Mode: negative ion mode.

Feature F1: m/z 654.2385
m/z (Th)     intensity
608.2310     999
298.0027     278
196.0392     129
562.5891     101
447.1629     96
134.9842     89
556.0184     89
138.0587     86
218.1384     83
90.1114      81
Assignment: No formula scored well. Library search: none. Retention 1.5 min. Energy setting: 25.

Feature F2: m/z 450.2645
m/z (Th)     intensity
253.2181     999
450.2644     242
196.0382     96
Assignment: A weak lead: LPE 16:1, C21H42NO7P, [M-H]-. Confidence 0.64. Retention 1.5 min. Energy setting: 25.
Annotated peaks: 450.2644: precursor; 253.2181: C16H29O2-; 196.0382: C5H11NO5P-

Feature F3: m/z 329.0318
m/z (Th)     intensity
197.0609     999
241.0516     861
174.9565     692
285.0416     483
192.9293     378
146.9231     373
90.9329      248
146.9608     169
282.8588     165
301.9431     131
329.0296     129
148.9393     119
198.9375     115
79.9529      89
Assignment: C16H9O8-; most likely C16H10O8 as [M-H]-. No structure assigned. The spectrum may be mixed. Retention 1.6 min. Energy setting: 25.

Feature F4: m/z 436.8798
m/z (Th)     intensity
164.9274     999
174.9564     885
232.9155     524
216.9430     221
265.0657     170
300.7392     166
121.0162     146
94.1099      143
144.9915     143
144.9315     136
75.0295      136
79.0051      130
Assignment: Reads as inorganic or metal-containing ion. Confidence 0.80. Retention 1.7 min. Energy setting: 25.

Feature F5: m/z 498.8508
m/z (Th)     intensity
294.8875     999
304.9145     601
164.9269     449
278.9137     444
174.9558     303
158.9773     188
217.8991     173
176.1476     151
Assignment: Reads as inorganic or metal-containing ion. Confidence 0.80. Retention 1.7 min. Energy setting: 25.

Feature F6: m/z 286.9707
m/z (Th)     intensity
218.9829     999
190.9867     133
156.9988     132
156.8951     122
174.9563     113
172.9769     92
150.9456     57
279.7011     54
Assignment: Reads as inorganic or metal-containing ion. Confidence 0.80. Retention 1.7 min. Energy setting: 25.

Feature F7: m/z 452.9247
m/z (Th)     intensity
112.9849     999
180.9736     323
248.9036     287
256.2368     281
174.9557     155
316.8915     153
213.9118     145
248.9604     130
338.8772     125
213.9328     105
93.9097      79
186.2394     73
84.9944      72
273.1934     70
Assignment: Reads as inorganic or metal-containing ion. Confidence 0.80. Retention 1.8 min. Energy setting: 25.

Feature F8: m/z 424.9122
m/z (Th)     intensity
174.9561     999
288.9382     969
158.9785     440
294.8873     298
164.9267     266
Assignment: Reads as inorganic or metal-containing ion. Confidence 0.80. Retention 1.8 min. Energy setting: 25.

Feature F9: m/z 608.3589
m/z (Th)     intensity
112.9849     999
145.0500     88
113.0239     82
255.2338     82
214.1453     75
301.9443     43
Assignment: C29H55NO10P-; most likely C29H56NO10P as [M-H]-. No structure assigned. Some main peaks are unassigned, so the spectrum may be mixed. The spectrum may be mixed. Retention 1.8 min. Energy setting: 25.

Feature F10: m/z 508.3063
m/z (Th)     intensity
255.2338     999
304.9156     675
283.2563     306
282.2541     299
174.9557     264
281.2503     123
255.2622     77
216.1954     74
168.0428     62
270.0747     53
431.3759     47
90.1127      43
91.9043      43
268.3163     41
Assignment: C24H47NO8P-; most likely C24H48NO8P as [M-H]-. No structure assigned. Likely class: Glycerophospholipids. Confidence 0.85. The spectrum may be mixed. Retention 1.8 min. Energy setting: 25.
Possible structures for C24H48NO8P [M-H]- (probability): CCCCCCCCCCCCCCCC(=O)OCC(COP(=O)(O)OCCN(C)C)OC=O (in silico) (0.11); something else (0.89)
Annotated peaks: 281.2503: C18H33O2-; 270.0747: C8H17NO7P-; 255.2338: C16H31O2-; 168.0428: C4H11NO4P-

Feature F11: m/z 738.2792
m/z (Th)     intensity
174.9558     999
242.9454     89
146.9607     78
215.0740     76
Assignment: Tentative formulas, best first: C30H50N3O14P2-, score 0.14. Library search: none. Retention 1.8 min. Energy setting: 25.

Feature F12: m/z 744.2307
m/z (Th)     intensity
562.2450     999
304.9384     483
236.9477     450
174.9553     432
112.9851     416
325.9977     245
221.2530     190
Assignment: No formula scored well. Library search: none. Retention 2.0 min. Energy setting: 25.

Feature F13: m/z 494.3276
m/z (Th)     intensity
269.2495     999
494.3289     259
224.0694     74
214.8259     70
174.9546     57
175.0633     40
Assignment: Tentative composition C24H49NO7P-. Confidence 0.62. Retention 2.1 min. Energy setting: 25.
Annotated peaks: 494.3289: precursor; 269.2495: C17H33O2-; 224.0694: C7H15NO5P-

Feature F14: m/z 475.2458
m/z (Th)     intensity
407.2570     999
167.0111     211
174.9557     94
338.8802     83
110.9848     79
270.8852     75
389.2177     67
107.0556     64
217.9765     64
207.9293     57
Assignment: Tentative composition C21H41NaO8P-. Another ion of the same compound would help confirm this. Confidence 0.60. Retention 2.2 min. Energy setting: 25.
Annotated peaks: 407.2570: C20H40O6P- loss of CHNaO2

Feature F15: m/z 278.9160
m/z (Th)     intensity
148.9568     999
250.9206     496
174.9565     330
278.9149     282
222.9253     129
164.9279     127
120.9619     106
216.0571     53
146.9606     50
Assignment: Reads as inorganic or metal-containing ion. Confidence 0.80. Retention 2.2 min. Energy setting: 25.

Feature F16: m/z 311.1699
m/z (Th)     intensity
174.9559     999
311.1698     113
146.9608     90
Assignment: Tentative composition C17H27O3S-. This spectrum alone may not be enough to confirm it. Some main peaks are unassigned, so the spectrum may be mixed. The spectrum may be mixed. Retention 2.2 min. Energy setting: 25.

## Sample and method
Species: Homo sapiens
Acquired on: ABI Sciex 6600 TripleTOF
Preparation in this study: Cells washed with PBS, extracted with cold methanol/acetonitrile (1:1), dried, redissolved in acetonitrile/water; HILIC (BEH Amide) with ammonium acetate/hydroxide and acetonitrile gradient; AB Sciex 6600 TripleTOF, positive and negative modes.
This injection: genotype: wild type; material: Cultured cells; strain: PLC/PRF/5 (PLC) hepatocellular carcinoma cell line; chromatography: HILIC; ACQUITY UPLC BEH Amide (100 x 2.1mm,1.7um)
Title: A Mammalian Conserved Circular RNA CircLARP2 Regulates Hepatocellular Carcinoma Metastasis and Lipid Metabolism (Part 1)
